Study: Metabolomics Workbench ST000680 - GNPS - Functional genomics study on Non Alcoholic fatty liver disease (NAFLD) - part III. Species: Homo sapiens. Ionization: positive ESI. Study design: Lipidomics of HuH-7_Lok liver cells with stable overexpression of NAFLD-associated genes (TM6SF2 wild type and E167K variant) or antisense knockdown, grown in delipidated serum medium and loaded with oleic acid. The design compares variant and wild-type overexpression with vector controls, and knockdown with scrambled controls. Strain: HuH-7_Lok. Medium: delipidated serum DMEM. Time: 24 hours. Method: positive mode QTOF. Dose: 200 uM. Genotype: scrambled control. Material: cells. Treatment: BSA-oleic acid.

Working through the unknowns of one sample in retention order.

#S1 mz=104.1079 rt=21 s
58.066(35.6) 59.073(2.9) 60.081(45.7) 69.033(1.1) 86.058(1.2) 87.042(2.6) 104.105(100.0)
Mass differences fit C2H6O to 58.066. By mass alone: 60.081 C3H10N+.

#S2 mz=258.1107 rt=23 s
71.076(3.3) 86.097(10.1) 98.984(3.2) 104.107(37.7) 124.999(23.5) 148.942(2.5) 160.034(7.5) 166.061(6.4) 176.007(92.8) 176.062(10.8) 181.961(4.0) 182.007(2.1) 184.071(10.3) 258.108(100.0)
Ion formula C8H21NO6P+; adduct and structure open.

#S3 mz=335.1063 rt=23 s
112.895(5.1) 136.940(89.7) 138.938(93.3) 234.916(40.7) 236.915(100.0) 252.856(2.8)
Ion formula probably C16H19N2O4S+. Much of the strong signal is not assigned to this ion.

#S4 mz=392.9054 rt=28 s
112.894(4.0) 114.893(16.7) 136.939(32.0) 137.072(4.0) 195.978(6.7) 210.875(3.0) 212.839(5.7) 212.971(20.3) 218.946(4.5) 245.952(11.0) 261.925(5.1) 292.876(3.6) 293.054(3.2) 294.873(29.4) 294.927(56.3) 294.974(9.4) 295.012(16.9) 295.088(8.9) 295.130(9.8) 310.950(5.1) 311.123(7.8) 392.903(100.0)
Reads as inorganic or metal-containing ion. A better scan would help confirm this.

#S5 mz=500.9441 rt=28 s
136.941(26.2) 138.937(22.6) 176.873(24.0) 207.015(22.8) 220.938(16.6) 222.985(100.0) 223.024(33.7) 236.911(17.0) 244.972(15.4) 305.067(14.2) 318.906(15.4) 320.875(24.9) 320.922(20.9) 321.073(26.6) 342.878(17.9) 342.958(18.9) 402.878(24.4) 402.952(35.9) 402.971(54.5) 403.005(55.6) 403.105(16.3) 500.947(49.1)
Reads as inorganic or metal-containing ion.

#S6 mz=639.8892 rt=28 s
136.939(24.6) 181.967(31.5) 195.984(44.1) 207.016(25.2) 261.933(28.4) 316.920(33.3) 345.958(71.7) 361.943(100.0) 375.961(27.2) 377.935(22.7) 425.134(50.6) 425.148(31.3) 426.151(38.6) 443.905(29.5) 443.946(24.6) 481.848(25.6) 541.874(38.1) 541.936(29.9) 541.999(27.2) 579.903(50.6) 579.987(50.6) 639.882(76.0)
Reads as inorganic or metal-containing ion.

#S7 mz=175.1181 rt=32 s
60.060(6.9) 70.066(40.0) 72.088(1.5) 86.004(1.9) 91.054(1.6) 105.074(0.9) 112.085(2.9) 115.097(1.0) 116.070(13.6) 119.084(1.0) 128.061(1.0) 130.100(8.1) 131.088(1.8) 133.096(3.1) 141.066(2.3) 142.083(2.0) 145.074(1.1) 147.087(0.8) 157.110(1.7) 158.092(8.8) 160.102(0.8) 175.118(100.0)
Ion formula C6H15N4O2+; adduct and structure open. Possibly formed in the source.

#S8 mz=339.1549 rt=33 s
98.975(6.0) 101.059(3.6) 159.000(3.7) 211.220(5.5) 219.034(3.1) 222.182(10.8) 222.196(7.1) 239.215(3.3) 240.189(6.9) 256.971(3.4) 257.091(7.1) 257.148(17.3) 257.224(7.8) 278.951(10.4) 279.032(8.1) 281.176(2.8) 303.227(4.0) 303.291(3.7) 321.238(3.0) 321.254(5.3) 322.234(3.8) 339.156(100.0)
Unassigned.
